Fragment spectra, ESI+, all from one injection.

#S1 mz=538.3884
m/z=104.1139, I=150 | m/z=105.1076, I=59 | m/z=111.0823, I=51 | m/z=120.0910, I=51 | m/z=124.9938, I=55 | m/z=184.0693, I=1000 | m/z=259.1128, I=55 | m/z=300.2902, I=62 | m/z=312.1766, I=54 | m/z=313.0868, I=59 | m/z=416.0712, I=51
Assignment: Composition C27H57NO7P+; not identified further. A better scan would help confirm this. Retention time: 7.8 min.

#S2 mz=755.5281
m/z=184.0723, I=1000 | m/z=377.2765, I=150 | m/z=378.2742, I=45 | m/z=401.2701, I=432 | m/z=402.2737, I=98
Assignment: Tentative composition C41H76N2O8P+. Retention time: 7.8 min.
Annotated peaks: m/z 184.0723 C5H15NO4P+; m/z 378.2742 C19H41NO4P+

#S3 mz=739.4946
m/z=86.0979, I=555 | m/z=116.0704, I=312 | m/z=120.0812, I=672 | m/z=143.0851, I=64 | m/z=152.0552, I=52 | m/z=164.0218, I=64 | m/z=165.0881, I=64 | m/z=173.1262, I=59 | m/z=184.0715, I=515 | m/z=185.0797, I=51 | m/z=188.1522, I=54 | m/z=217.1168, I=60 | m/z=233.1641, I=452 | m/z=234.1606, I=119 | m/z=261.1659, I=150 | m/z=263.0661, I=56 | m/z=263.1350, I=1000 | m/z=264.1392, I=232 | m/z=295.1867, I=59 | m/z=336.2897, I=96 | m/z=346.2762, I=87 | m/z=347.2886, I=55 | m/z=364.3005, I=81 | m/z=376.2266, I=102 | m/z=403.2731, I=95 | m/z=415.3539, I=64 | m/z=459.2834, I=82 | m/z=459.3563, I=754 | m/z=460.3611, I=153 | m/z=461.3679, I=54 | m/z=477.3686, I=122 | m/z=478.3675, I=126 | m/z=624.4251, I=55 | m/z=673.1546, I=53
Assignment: By mass alone: 143.0851 C11H11+, 120.0812 C8H10N+, 116.0704 C5H10NO2+. No formula scored well. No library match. Retention time: 7.9 min.

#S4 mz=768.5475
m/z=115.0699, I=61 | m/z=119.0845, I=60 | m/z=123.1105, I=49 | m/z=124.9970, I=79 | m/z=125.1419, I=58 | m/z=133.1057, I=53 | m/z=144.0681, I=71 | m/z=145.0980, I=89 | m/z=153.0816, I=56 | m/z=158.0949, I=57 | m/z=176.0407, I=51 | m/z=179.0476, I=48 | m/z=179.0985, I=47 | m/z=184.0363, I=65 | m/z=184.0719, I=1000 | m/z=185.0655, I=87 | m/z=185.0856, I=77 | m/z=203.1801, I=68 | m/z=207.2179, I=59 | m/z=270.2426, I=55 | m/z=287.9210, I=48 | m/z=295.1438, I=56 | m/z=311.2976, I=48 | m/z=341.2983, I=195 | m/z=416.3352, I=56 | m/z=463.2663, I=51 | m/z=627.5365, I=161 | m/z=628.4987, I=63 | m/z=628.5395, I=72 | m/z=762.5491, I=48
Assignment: Tentative composition C43H79NO8P+. Retention time: 7.9 min.
Annotated peaks: m/z 119.0845 C9H11+; m/z 158.0949 C11H12N+; m/z 184.0363 C4H11NO5P+; m/z 184.0719 C5H15NO4P+; m/z 203.1801 C15H23+; m/z 270.2426 C16H32NO2+; m/z 295.1438 C16H24O3P+; m/z 416.3352 C23H46NO5+; m/z 627.5365 C41H71O4+

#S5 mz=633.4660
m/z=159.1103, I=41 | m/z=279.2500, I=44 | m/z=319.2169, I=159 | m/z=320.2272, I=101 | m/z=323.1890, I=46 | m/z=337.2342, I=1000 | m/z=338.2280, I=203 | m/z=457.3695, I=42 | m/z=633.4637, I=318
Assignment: Tentative composition C36H66NaO7+. A better scan would help confirm this. Retention time: 8.0 min.

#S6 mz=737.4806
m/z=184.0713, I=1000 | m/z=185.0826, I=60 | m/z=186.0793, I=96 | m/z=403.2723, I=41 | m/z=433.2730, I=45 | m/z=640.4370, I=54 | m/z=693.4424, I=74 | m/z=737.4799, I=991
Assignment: Tentative composition C38H71N2NaO8P+. This ion alone may not settle the call. Retention time: 8.2 min.
Annotated peaks: m/z 693.4424 C37H67NaO8P+; m/z 737.4799 C38H71N2NaO8P+ precursor

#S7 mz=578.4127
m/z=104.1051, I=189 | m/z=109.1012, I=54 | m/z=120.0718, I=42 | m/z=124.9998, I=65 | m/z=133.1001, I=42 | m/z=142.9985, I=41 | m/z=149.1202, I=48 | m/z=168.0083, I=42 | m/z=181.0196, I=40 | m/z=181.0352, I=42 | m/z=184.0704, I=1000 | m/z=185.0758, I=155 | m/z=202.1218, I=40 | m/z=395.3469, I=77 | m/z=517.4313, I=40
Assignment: Composition C30H61NO7P+; not identified further. A better scan would help confirm this. Retention time: 8.4 min.

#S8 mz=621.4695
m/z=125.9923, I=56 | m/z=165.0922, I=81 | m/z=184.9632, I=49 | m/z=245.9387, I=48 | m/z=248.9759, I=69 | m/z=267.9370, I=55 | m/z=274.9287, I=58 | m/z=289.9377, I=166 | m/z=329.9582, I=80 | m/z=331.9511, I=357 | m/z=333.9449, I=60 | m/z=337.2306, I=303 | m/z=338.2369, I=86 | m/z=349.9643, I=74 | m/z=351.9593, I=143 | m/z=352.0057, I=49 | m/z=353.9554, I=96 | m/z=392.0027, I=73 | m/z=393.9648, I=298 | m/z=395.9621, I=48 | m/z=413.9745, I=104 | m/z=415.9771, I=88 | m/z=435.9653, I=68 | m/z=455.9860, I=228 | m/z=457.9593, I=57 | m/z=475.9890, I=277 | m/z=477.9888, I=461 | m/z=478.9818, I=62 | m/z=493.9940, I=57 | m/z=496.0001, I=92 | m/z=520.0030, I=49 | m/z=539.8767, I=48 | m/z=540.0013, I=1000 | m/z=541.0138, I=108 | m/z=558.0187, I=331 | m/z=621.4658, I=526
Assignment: Tentative composition C35H66NaO7+. A better scan would help confirm this. Much of the strong signal is not assigned to this ion. Retention time: 8.4 min.

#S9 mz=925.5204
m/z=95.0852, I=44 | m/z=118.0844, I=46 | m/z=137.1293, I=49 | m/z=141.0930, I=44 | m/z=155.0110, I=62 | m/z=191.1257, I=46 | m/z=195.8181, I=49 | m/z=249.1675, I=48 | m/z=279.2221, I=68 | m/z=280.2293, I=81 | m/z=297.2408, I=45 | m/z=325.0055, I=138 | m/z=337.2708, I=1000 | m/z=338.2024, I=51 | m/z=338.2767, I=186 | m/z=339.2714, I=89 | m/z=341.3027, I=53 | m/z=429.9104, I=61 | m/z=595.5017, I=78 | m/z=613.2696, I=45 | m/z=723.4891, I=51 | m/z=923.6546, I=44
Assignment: [M+H]+ of C45H82O15P2; a weak lead is CCCCCC=CCC=CCCCCCCCC(=O)OCC(O)COP(=O)(O)OCC(O)COP(=O)(O)OCC(O)COC(=O)CCCCCCCC=CCC=CCCCCC or something close to it. Class: Glycerophospholipids. Retention time: 8.7 min.
Candidates for C45H82O15P2 [M+H]+, with the chance of each: 0.32 CCCCCC=CCC=CCCCCCCCC(=O)OCC(O)COP(=O)(O)OCC(O)COP(=O)(O)OCC(O)COC(=O)CCCCCCCC=CCC=CCCCCC; 0.68 something else
Annotated peaks: m/z 95.0852 C7H11+; m/z 155.0110 C3H8O5P+; m/z 249.1675 C12H25O5+; m/z 297.2408 C18H33O3+; m/z 337.2708 C21H37O3+; m/z 341.3027 C21H41O3+; m/z 613.2696 C23H51O14P2+

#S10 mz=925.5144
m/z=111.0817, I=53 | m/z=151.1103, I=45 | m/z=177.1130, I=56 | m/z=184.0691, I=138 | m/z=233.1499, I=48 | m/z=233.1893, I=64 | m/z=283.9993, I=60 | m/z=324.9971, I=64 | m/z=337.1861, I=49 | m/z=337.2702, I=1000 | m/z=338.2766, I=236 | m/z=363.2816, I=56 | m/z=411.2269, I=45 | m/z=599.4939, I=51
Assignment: Tentative composition C45H83O15P2+. A better scan would help confirm this. Much of the strong signal is not assigned to this ion. Retention time: 9.1 min.

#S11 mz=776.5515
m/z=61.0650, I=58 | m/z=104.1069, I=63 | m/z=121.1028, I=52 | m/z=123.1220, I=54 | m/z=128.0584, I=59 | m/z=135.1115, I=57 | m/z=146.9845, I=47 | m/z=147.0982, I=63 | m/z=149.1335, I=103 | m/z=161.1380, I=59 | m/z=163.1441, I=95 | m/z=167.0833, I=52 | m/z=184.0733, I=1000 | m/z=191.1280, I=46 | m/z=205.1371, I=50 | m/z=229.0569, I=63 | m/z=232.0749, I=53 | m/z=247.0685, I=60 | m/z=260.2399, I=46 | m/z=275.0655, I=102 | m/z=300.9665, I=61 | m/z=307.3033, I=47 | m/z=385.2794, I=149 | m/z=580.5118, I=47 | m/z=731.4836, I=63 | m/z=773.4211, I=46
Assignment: By mass alone: 135.1115 C5H15N2O2+, 104.1069 C5H14NO+, 61.0650 C3H9O+. No formula scored well. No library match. Retention time: 9.1 min.

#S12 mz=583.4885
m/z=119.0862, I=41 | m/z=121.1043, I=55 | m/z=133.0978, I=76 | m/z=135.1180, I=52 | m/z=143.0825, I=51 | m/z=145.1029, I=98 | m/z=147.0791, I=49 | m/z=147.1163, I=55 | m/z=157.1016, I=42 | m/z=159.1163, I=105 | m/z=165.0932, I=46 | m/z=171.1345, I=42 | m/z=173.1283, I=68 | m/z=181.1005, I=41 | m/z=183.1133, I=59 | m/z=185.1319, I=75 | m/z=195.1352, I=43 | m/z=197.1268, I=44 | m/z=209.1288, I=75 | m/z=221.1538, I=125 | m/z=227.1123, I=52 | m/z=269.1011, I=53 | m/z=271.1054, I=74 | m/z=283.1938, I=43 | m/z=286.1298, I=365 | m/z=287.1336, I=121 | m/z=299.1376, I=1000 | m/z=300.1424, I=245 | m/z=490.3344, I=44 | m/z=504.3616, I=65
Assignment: By mass alone: 159.1163 C12H15+, 147.1163 C11H15+. No formula scored well. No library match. Retention time: 9.3 min.

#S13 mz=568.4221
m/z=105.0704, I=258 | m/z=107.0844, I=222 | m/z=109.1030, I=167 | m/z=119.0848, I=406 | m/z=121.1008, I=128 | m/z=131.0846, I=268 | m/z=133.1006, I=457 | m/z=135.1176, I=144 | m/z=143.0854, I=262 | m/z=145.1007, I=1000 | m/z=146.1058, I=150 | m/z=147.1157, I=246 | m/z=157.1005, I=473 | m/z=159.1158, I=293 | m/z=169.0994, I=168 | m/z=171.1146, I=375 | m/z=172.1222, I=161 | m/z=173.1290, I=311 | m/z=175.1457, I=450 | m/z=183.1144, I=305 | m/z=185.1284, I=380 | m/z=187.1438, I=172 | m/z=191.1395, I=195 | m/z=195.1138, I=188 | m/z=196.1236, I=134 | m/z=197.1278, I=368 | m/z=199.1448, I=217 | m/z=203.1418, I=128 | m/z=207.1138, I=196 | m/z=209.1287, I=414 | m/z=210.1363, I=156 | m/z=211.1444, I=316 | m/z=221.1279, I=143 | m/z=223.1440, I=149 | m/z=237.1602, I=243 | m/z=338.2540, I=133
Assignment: By mass alone: 157.1005 C12H13+, 145.1007 C11H13+, 143.0854 C11H11+, 135.1176 C10H15+, 133.1006 C10H13+, 121.1008 C9H13+, 119.0848 C9H11+, 105.0704 C8H9+. No formula scored well. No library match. Retention time: 9.5 min.

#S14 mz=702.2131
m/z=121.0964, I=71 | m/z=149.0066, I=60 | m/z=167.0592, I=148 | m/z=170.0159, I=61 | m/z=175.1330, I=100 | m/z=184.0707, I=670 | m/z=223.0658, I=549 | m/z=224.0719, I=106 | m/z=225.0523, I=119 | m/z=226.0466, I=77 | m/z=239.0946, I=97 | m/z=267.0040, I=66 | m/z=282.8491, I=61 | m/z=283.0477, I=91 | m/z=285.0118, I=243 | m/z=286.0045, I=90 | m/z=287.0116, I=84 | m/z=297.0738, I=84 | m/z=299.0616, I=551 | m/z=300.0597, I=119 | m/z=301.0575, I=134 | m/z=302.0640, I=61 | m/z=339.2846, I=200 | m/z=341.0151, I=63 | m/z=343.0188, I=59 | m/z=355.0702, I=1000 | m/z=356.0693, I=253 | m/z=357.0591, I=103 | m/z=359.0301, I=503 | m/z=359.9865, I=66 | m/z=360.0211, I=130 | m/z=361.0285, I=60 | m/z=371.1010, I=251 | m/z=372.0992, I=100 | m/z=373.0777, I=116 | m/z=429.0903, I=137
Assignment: Reads as siloxane background ion. Retention time: 9.7 min.

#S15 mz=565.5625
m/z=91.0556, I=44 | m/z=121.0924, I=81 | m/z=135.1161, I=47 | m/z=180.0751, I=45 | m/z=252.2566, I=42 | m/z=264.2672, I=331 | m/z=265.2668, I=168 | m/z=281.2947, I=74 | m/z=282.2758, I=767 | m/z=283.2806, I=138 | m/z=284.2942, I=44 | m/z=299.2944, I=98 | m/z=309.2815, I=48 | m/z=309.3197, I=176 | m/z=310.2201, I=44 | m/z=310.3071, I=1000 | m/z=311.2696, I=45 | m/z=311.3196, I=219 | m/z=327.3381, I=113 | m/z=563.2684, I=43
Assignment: Tentative composition C36H73N2O2+. A better scan would help confirm this. Much of the strong signal is not assigned to this ion. Retention time: 10.0 min.

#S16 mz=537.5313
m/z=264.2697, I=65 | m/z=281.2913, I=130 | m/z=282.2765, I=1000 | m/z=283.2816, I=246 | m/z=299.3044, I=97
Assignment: [M+H]+ of C34H68N2O2; a weak lead is N-[2-(hexadecanoylamino)ethyl]hexadecanamide, CCCCCCCCCCCCCCCC(=O)NCCNC(=O)CCCCCCCCCCCCCCC or something close to it. A better scan would help confirm this. Retention time: 10.3 min.
Candidates for C34H68N2O2 [M+H]+, with the chance of each: 0.60 N-[2-(hexadecanoylamino)ethyl]hexadecanamide, CCCCCCCCCCCCCCCC(=O)NCCNC(=O)CCCCCCCCCCCCCCC; 0.40 something else
Annotated peaks: m/z 264.2697 C18H34N+; m/z 282.2765 C18H36NO+; m/z 299.3044 C18H39N2O+

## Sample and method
Source: Mus musculus
Acquired on: maXis
Study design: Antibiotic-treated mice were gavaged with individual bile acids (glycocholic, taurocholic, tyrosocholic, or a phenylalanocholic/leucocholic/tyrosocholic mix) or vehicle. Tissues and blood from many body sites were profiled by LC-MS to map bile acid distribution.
Extract: methanol-water (7:3)
Treatment: gavage of Taurocholic acid
Method: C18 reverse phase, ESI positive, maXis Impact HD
Health: healthy
Background: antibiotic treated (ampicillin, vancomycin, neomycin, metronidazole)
Material: caecum
Study: Antibiotic Mice All Tissue
